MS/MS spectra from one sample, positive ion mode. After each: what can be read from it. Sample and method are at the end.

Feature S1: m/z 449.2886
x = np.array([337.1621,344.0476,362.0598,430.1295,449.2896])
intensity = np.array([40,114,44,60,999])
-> Tentative composition C24H42NaO6+. Another ion of the same compound would help confirm this. Observed at 8.7 min.

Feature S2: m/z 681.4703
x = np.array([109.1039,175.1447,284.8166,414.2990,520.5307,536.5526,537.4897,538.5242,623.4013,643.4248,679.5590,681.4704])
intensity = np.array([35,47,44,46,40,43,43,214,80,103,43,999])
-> Tentative composition C40H66NaO7+. Another ion of the same compound would help confirm this. Observed at 9.4 min.

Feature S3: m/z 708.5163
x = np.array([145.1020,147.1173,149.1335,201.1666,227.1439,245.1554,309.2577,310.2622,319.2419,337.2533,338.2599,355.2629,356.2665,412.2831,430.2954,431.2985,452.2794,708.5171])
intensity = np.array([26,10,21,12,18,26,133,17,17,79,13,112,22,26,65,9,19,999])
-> Low-mass fragments fit 149.1335 C11H17+, 147.1173 C11H15+, 145.1020 C11H13+. No formula scored well. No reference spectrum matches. Observed at 9.9 min.

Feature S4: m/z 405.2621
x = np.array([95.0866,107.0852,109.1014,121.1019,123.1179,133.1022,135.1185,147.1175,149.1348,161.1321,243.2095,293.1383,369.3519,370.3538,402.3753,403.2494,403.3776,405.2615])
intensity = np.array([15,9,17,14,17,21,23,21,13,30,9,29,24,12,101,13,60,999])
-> Low-mass fragments fit 147.1175 C11H15+, 135.1185 C10H15+, 133.1022 C10H13+, 123.1179 C9H15+, 121.1019 C9H13+, 109.1014 C8H13+, 95.0866 C7H11+. No formula scored well. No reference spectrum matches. Observed at 10.1 min.

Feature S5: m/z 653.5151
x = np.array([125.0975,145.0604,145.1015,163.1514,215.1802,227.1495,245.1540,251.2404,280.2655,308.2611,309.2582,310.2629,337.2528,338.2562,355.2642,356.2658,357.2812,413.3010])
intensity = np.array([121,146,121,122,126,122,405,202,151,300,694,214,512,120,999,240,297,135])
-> Tentative composition C42H69O5+. Another ion of the same compound would help confirm this. Observed at 10.1 min.
Annotated peaks: 125.0975 C8H13O+ | 145.1015 C11H13+ | 215.1802 C16H23+ | 245.1540 C16H21O2+ | 251.2404 C17H31O+ | 309.2582 C23H33+ | 355.2642 C24H35O2+ | 357.2812 C24H37O2+

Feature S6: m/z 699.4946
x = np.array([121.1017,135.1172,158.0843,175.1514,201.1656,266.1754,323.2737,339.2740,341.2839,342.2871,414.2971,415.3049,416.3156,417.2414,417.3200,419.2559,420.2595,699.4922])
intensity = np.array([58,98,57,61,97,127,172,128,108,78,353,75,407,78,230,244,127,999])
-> Low-mass fragments fit 121.1017 C9H13+. No formula scored well. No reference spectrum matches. Observed at 10.5 min.

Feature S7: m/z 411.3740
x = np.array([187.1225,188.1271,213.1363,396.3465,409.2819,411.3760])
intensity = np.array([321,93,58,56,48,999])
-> Tentative composition C28H47N2+. A better scan would help confirm this. Observed at 11.1 min.

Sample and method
Sample origin: Homo sapiens
Mass spectrometer: maXis
Preparation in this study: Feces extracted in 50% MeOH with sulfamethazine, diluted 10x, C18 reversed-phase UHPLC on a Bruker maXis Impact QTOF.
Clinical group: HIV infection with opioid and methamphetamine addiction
Extract: 50% methanol
Method: C18 RP-UHPLC, Bruker maXis Impact
Treatment: with buffer
Material: feces
Data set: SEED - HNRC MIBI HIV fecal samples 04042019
Tags: CMI, SEED, HIV, fecal, Human
